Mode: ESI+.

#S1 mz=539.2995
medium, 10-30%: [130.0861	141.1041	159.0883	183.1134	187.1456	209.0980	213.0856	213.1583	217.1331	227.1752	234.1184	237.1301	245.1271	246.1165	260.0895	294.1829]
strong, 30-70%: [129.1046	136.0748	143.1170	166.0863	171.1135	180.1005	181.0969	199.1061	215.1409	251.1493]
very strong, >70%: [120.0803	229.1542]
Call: By mass alone: 120.0803 C8H10N+. RT = 258 s

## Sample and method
Listed for the study as a whole: Homo sapiens, Rattus norvegicus
MS platform: maXis
Preparation in this study: Stool extracts, C18 reversed-phase UHPLC, Bruker maXis Impact QTOF, positive polarity LC-MS/MS.
Sample: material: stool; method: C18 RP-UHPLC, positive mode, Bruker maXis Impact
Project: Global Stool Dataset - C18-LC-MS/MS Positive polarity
